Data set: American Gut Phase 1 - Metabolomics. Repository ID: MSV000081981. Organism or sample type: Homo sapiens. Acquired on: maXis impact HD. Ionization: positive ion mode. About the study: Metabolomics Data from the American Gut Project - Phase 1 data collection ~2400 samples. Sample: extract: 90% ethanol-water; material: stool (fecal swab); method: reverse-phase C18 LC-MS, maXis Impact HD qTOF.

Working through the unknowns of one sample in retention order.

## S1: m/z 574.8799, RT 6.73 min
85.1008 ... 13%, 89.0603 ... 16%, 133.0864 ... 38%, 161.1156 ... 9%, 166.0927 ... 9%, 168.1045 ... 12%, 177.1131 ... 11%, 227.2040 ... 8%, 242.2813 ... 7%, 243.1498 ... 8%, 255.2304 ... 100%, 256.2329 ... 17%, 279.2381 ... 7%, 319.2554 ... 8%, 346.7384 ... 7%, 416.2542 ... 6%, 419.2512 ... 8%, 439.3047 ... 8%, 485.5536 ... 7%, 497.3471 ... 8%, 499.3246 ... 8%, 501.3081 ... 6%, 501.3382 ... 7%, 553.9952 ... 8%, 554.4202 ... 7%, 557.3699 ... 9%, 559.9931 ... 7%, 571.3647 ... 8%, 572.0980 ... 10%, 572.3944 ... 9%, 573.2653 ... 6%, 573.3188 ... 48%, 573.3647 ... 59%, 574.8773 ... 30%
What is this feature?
Small ions: 89.0603 C4H9O2+, 85.1008 C6H13+. Possible markers: 89.0603 (polyethylene glycol unit). No formula scored well. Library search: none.

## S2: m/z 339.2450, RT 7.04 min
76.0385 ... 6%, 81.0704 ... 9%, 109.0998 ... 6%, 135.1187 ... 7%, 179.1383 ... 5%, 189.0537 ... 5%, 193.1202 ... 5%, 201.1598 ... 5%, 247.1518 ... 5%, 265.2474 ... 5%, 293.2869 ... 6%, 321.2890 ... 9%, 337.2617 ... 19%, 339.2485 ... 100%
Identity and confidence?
Small ions: 81.0704 C6H9+, 76.0385 C2H6NO2+. No formula scored well. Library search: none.

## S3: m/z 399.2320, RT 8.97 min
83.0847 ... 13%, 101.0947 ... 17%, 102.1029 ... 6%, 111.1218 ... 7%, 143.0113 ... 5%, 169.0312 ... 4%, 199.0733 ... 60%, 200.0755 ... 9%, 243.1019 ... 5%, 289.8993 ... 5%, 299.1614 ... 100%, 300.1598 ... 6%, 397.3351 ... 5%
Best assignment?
Small ions: 102.1029 C4H12N3+, 83.0847 C6H11+. No formula scored well. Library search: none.

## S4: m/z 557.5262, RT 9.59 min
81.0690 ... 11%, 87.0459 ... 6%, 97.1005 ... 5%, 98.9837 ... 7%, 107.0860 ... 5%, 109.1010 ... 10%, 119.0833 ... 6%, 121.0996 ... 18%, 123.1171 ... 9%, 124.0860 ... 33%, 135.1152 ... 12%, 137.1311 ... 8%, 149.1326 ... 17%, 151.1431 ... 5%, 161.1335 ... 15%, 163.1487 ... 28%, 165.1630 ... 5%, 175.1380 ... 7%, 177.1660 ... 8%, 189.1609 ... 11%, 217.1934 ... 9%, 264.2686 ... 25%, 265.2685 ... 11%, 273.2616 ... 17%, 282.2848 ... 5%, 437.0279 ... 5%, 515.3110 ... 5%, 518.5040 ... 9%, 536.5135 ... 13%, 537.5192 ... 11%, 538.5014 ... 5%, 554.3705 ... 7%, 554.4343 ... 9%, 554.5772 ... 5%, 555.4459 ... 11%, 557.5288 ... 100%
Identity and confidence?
Neutral losses: HF to 537.5192. Small ions: 165.1630 C12H21+, 163.1487 C12H19+, 149.1326 C11H17+, 124.0860 C6H10N3+, 123.1171 C9H15+, 109.1010 C8H13+, 107.0860 C8H11+, 97.1005 C7H13+, 81.0690 C6H9+. No formula scored well. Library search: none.
